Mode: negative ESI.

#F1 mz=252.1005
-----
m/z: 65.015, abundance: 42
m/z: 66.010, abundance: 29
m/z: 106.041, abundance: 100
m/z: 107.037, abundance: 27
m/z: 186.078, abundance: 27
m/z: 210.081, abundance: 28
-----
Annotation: C12H10N7-; most likely C12H11N7 as [M-H]-. No structure assigned. Eluted at 1.5 min. CE 77.
Peaks:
  186.078 C9H8N5- loss of C3H2N2
  107.037 C4H3N4-
  106.041 C5H4N3-
  65.015 C3HN2-

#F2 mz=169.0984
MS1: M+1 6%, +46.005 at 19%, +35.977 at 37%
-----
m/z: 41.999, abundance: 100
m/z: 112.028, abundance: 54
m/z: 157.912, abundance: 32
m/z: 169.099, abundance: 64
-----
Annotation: C8H13N2O2-; most likely C8H14N2O2 as [M-H]-. No structure assigned. Eluted at 1.6 min. CE 77.
Peaks:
  169.099 C8H13N2O2- (precursor)
  112.028 C4H4N2O2-•
  41.999 CNO-

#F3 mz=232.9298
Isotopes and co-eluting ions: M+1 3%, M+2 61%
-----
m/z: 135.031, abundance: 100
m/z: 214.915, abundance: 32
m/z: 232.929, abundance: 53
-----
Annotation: Likely inorganic or metal-containing ion. This scan alone may not settle the call. Eluted at 2.8 min. CE 77.

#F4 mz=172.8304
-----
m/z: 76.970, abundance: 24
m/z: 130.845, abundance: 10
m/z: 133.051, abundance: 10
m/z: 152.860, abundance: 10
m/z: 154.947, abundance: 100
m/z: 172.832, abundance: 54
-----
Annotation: Likely inorganic or metal-containing ion. The spectrum may be mixed. Eluted at 3.0 min. CE 77.

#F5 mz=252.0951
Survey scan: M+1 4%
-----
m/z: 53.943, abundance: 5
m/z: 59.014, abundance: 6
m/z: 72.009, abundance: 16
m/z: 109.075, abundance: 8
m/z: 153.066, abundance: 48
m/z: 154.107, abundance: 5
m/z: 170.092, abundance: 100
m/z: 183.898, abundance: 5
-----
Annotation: Not annotated. Eluted at 5.0 min. CE 77.

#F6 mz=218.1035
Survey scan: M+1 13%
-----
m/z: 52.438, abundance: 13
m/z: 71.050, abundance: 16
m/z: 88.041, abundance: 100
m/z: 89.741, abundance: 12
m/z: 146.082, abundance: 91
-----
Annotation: C9H17NO5, seen as [M-H]-; assigned to pantothenic acid, CC(C)(CO)C(O)C(=O)NCCC(=O)O. Likely class: Organooxygen compounds. Eluted at 6.0 min. CE 77.
Peaks:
  146.082 C6H12NO3- from *NC(=O)C(O)C(C)(C)CO
  88.041 C3H6NO2-
  71.050 C4H7O- from *C(C)(C)CO
Possible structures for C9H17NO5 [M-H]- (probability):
  0.97 pantothenic acid, CC(C)(CO)C(O)C(=O)NCCC(=O)O
  0.03 something else

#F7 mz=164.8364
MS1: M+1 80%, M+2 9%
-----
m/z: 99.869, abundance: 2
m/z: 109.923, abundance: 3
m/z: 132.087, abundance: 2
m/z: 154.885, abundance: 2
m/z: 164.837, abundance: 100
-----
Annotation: Likely inorganic or metal-containing ion. Eluted at 7.3 min. CE 77.

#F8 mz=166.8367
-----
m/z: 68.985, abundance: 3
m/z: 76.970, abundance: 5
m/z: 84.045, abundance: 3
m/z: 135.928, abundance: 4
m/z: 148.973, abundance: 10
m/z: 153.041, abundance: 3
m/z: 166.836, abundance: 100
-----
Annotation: Likely inorganic or metal-containing ion. Eluted at 7.4 min. CE 77.

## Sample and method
Organism: Escherichia coli
MS platform: Thermo Orbitrap Exploris 240
Preparation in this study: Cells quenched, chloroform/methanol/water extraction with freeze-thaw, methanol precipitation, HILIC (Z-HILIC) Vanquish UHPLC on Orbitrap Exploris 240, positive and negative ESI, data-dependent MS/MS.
Strain: clinical isolate
Material: bacterial cell pellet
Dose: 4x MIC
Time: 0 h
Title: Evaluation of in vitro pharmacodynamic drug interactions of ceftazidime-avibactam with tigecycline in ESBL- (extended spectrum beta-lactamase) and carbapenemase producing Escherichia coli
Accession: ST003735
